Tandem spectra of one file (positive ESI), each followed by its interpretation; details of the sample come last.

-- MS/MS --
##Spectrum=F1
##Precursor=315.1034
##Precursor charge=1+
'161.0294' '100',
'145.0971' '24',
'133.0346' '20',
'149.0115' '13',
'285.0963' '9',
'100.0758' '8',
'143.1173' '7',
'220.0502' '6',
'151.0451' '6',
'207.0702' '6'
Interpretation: Small ions: 100.0758 C5H10NO+. Formula: undetermined. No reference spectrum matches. Retention 0.3 min.

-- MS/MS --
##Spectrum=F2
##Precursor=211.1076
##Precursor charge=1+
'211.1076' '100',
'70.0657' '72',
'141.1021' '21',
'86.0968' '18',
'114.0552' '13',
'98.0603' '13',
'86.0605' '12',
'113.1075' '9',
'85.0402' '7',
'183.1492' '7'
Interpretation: [M+H]+ of C10H14N2O3; a weak lead is Cyclic-Pro-hyp, O=C1C2CC(O)CN2C(=O)C2CCCN12 or something close to it. Likely class: Carboxylic acids and derivatives. Retention 0.4 min.
Peak formulas, by exact mass: 211.1076: C10H15N2O3+ precursor | 141.1021: C7H13N2O+ (loss of C3H2O2) | 114.0552: C5H8NO2+ (loss of C5H7NO) | 113.1075: C6H13N2+ (loss of C4H2O3) | 98.0603: C5H8NO+ | 86.0968: C5H12N+ | 86.0605: C4H8NO+ | 85.0402: C3H5N2O+ | 70.0657: C4H8N+
Chance of each structure for C10H14N2O3 [M+H]+: 67% Cyclic-Pro-hyp, O=C1C2CC(O)CN2C(=O)C2CCCN12 | 33% not listed

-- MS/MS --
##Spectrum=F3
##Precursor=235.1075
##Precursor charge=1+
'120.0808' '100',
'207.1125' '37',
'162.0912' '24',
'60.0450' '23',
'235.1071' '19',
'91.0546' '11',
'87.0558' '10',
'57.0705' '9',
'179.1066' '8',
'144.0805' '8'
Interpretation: [M+H]+ of C12H14N2O3; a weak lead is CYCLO(-PHE-SER), O=C1NC(Cc2ccccc2)C(=O)NC1CO or something close to it. Retention 0.9 min.
Peak formulas, by exact mass: 235.1071: C12H15N2O3+ precursor | 207.1125: C11H15N2O2+ (loss of CO) | 179.1066: C11H15O2+ (loss of CN2O) | 162.0912: C10H12NO+ (loss of C2H3NO2) | 144.0805: C10H10N+ (loss of C2H5NO3) | 120.0808: C8H10N+ | 91.0546: C7H7+ | 87.0558: C3H7N2O+ | 60.0450: C2H6NO+ | 57.0705: C4H9+
Chance of each structure: 61% CYCLO(-PHE-SER), O=C1NC(Cc2ccccc2)C(=O)NC1CO as [M+H]+ | 6% Ser-phe, NC(CO)C(=O)NC(Cc1ccccc1)C(=O)O as [M+H-H2O]+ | 33% not listed

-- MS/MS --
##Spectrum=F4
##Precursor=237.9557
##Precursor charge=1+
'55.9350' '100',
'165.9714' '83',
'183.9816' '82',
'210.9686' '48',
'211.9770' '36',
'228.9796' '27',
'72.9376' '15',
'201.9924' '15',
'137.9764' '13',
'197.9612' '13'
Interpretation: Reads as inorganic or metal-containing ion. Retention 1.4 min.

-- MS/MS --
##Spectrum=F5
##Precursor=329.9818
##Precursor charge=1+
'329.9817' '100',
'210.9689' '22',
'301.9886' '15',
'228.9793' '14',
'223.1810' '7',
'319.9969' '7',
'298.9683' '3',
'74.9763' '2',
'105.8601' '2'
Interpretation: Reads as inorganic or metal-containing ion. Retention 1.5 min.

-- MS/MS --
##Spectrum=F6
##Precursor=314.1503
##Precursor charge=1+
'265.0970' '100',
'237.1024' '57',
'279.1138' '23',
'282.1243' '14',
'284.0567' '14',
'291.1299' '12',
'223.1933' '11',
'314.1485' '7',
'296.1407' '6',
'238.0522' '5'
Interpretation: Best ion formula, uncertain: C17H20N3O3+. Retention 1.8 min.
Peak formulas, by exact mass: 314.1485: C17H20N3O3+ precursor | 282.1243: C16H16N3O2+ (loss of CH4O) | 279.1138: C17H15N2O2+ (loss of H2O + NH3) | 265.0970: C16H13N2O2+ (loss of CH7NO) | 237.1024: C15H13N2O+ (loss of C2H7NO2)

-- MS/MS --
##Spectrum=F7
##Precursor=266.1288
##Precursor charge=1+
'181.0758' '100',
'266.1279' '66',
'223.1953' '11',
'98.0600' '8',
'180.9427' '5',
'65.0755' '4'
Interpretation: C16H16N3O+; most likely C16H15N3O as [M+H]+. No structure assigned. Retention 1.9 min.
Peak formulas, by exact mass: 266.1279: C16H16N3O+ precursor | 181.0758: C12H9N2+ (loss of C4H7NO) | 98.0600: C5H8NO+
Chance of each structure for C16H15N3O [M+H]+: 37% CC(C)NC(=O)c1ccc(C#Cc2ccncc2)cn1 | 63% not listed

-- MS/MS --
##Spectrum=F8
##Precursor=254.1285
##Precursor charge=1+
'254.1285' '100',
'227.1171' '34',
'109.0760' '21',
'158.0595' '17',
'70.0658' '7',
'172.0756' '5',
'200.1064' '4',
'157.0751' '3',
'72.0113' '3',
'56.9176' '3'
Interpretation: Ion formula C15H16N3O+; adduct and structure open. Retention 2.0 min.
Peak formulas, by exact mass: 254.1285: C15H16N3O+ precursor | 200.1064: C13H14NO+ (loss of C2H2N2) | 172.0756: C11H10NO+ (loss of C4H6N2) | 158.0595: C10H8NO+ (loss of C5H8N2) | 109.0760: C6H9N2+ | 70.0658: C4H8N+

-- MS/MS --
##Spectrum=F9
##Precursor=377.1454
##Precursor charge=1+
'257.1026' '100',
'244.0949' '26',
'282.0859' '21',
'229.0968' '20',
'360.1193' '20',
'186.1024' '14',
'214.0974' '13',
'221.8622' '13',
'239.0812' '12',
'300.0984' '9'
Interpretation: [M+H]+ of C17H20N4O6, probably Riboflavin, Cc1cc2nc3c(=O)[nH]c(=O)nc-3n(CC(O)C(O)C(O)CO)c2cc1C. Likely class: Pteridines and derivatives. Retention 2.2 min.
Peak formulas, by exact mass: 360.1193: C17H18N3O6+ (loss of NH3) | 300.0984: C15H14N3O4+ (loss of C2H7NO2) | 239.0812: C14H11N2O2+ | 229.0968: C13H13N2O2+ | 214.0974: C12H12N3O+ | 186.1024: C11H12N3+
Chance of each structure for C17H20N4O6 [M+H]+: 80% Riboflavin, Cc1cc2nc3c(=O)[nH]c(=O)nc-3n(CC(O)C(O)C(O)CO)c2cc1C | 20% not listed

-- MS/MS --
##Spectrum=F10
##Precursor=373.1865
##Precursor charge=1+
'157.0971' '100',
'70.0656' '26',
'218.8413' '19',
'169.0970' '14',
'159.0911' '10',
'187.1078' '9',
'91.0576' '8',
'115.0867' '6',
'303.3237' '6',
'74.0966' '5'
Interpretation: Best ion formula, uncertain: C19H25N4O4+. Another ion of the same compound would help confirm this. Retention 2.3 min.
Peak formulas, by exact mass: 187.1078: C8H15N2O3+ | 169.0970: C8H13N2O2+ | 159.0911: C10H11N2+ | 157.0971: C7H13N2O2+ | 115.0867: C5H11N2O+ | 74.0966: C4H12N+ | 70.0656: C4H8N+

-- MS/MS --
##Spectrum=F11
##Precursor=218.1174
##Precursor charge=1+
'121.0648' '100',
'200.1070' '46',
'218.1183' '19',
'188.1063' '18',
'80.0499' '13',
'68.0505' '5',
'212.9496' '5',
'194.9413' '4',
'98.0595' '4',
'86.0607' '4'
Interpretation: C13H16NO2+; most likely C13H15NO2 as [M+H]+. No structure assigned. Retention 2.7 min.
Peak formulas, by exact mass: 218.1183: C13H16NO2+ precursor | 200.1070: C13H14NO+ (loss of H2O) | 188.1063: C12H14NO+ (loss of CH2O) | 121.0648: C8H9O+ (loss of C5H7NO) | 80.0499: C5H6N+ | 68.0505: C4H6N+
Chance of each structure for C13H15NO2 [M+H]+: 14% OCc1cccn1CCc1ccc(O)cc1 (in silico) | 5% [4-[[3-(hydroxymethyl)pyrrol-1-yl]methyl]phenyl]methanol, OCc1ccc(Cn2ccc(CO)c2)cc1 | 81% not listed

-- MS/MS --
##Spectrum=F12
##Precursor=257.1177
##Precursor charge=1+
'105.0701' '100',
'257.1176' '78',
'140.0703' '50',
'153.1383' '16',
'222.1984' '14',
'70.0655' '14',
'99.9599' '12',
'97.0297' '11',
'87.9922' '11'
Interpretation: Small ions: 153.1383 C9H17N2+, 105.0701 C8H9+, 70.0655 C4H8N+. Formula: undetermined. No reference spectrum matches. Retention 2.9 min.

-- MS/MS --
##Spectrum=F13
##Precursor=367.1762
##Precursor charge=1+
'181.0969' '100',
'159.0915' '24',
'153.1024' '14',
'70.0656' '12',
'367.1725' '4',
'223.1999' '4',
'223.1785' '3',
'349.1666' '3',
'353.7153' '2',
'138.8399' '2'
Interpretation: C20H23N4O3+; most likely C20H22N4O3 as [M+H]+. No structure assigned. Likely class: Carboxylic acids and derivatives. Retention 3.2 min.
Peak formulas, by exact mass: 367.1725: C20H23N4O3+ precursor | 181.0969: C9H13N2O2+ | 159.0915: C10H11N2+ | 153.1024: C8H13N2O+ | 70.0656: C4H8N+

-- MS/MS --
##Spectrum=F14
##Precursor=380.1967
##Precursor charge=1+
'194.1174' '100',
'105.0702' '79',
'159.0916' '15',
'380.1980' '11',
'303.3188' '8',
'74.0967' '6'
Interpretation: C22H26N3O3+; most likely C22H25N3O3 as [M+H]+. No structure assigned. Retention 3.2 min.
Peak formulas, by exact mass: 380.1980: C22H26N3O3+ precursor | 194.1174: C11H16NO2+ | 159.0916: C10H11N2+ | 105.0702: C8H9+ | 74.0967: C4H12N+

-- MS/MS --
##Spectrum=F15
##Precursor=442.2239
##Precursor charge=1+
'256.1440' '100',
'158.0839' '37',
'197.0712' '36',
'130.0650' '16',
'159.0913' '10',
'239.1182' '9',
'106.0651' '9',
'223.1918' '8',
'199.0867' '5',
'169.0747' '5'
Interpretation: Small ions: 130.0650 C9H8N+, 106.0651 C7H8N+. Formula: undetermined. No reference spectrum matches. Retention 3.3 min.

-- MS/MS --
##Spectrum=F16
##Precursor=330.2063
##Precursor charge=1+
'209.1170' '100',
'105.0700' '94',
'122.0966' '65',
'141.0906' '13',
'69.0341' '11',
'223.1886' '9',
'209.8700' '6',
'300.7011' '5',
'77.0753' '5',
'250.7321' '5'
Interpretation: C20H28NO3+; most likely C20H27NO3 as [M+H]+. No structure assigned. Retention 3.4 min.
Peak formulas, by exact mass: 209.1170: C12H17O3+ | 141.0906: C8H13O2+ | 122.0966: C8H12N+ | 105.0700: C8H9+ | 69.0341: C4H5O+

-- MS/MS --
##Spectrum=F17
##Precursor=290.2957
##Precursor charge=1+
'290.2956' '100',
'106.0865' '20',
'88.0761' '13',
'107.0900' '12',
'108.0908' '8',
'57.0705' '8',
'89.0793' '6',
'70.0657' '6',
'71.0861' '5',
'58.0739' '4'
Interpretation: Small ions: 88.0761 C4H10NO+, 71.0861 C5H11+. Formula: undetermined. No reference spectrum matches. Retention 4.0 min.

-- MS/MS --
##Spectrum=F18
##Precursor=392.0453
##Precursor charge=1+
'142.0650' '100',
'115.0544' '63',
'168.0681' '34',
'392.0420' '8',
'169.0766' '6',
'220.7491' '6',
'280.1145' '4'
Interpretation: Small ions: 169.0766 C11H9N2+, 142.0650 C10H8N+, 115.0544 C9H7+. Formula: undetermined. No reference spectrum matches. Retention 4.2 min.

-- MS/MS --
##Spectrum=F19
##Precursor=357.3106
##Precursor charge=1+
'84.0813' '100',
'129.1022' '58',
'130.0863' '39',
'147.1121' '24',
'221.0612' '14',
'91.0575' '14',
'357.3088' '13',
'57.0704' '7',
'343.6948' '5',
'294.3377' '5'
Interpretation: C20H41N2O3+; most likely C20H40N2O3 as [M+H]+. No structure assigned. Likely class: Carboxylic acids and derivatives. Retention 4.3 min.
Peak formulas, by exact mass: 357.3088: C20H41N2O3+ precursor | 147.1121: C6H15N2O2+ | 130.0863: C6H12NO2+ | 129.1022: C6H13N2O+ | 84.0813: C5H10N+ | 57.0704: C4H9+
Chance of each structure for C20H40N2O3 [M+H]+: 13% N6-myristoyl lysine, CCCCCCCCCCCCCC(=O)NCCCCC(N)C(=O)O | 13% Lys-C14:0, CCCCCCCCCCCCCC(=O)NC(CCCCN)C(=O)O | 74% not listed

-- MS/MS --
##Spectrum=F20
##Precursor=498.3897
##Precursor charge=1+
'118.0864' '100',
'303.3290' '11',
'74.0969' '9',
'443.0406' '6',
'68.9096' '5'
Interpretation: Small ions: 118.0864 C5H12NO2+, 74.0969 C4H12N+. Formula candidates: C27H52N3O5+, score 0.35. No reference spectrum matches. Retention 4.3 min.

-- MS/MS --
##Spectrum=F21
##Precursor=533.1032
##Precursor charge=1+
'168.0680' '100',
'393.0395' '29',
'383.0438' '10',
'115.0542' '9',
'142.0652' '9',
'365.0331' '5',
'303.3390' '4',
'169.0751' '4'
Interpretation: Small ions: 142.0652 C10H8N+, 115.0542 C9H7+. Formula: undetermined. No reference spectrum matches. Retention 4.3 min.

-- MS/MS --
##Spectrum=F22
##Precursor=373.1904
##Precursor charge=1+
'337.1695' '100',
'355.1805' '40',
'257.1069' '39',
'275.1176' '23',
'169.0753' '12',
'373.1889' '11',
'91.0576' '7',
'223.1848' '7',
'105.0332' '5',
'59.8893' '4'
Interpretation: Neutral losses: H2O to 355.1805, 2 H2O to 337.1695. Formula candidates: C24H25N2O2+, score 0.72; C20H31NaO3P+, score 0.14; C16H29N4O4S+, score 0.11. If right, neutral C24H24N2O2, [M+H]+. Assuming C24H25N2O2+: fragment formulas: 355.1805 C24H23N2O+, 337.1695 C24H21N2+, 275.1176 C18H15N2O+, 257.1069 C18H13N2+, 169.0753 C11H9N2+, 105.0332 C7H5O+. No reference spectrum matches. Retention 4.3 min.

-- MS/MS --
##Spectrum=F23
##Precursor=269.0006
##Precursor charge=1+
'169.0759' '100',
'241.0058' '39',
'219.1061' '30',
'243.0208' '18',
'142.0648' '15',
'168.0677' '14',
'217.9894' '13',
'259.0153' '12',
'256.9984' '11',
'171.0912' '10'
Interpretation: Neutral losses: CO to 241.0058. Formula: undetermined. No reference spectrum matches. Retention 4.3 min.

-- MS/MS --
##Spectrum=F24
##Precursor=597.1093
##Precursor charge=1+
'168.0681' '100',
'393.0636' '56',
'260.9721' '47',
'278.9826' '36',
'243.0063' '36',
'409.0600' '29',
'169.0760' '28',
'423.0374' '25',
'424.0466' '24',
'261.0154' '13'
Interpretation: Formula: undetermined. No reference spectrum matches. Retention 4.3 min.

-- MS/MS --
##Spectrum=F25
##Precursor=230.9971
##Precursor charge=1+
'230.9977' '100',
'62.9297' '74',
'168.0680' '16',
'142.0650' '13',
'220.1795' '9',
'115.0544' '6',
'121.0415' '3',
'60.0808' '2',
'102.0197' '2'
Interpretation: Formula: undetermined. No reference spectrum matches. Retention 4.3 min.

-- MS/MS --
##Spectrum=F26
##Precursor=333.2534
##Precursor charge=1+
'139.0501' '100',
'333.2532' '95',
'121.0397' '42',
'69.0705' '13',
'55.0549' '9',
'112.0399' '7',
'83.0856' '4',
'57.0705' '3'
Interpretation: C20H33N2O2+; most likely C20H32N2O2 as [M+H]+. No structure assigned. Retention 5.2 min.
Peak formulas, by exact mass: 333.2532: C20H33N2O2+ precursor | 139.0501: C6H7N2O2+ | 121.0397: C6H5N2O+ | 112.0399: C5H6NO2+ | 83.0856: C6H11+ | 69.0705: C5H9+ | 55.0549: C4H7+

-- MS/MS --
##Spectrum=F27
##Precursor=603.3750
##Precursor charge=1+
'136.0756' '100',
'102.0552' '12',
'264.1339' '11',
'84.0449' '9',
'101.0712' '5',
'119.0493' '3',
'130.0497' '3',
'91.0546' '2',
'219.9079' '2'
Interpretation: Best ion formula, uncertain: C32H51N4O7+. Retention 5.2 min.
Peak formulas, by exact mass: 264.1339: C13H18N3O3+ | 136.0756: C8H10NO+ | 102.0552: C4H8NO2+ | 101.0712: C4H9N2O+ | 84.0449: C4H6NO+

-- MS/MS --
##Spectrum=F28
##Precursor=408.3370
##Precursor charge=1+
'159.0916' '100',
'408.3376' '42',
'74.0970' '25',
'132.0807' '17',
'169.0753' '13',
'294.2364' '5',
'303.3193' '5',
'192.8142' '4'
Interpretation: Small ions: 159.0916 C10H11N2+, 132.0807 C9H10N+. Formula candidates: C27H42N3+, score 0.34. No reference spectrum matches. Retention 5.4 min.

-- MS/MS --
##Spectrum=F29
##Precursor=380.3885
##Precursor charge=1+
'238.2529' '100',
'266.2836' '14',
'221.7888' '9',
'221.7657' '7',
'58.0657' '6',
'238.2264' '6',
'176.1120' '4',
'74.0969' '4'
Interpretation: Best ion formula, uncertain: C25H50NO+. Retention 5.4 min.
Peak formulas, by exact mass: 266.2836: C18H36N+ | 238.2529: C16H32N+ | 74.0969: C4H12N+ | 58.0657: C3H8N+

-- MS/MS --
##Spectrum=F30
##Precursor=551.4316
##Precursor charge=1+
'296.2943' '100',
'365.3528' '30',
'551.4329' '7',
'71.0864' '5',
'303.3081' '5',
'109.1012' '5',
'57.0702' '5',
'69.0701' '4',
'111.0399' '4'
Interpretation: Small ions: 109.1012 C8H13+, 57.0702 C4H9+. Formula candidates: C34H55N4O2+, score 0.20. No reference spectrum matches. Retention 5.4 min.

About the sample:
Organism: Pseudomonas donghuensis
Instrument: Q Exactive HF
Sample metadata: strain: SVBP6; genotype: wild type
Dataset: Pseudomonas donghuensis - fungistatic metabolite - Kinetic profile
Tags: Natural compounds, rhizobacteria, Membrane protein
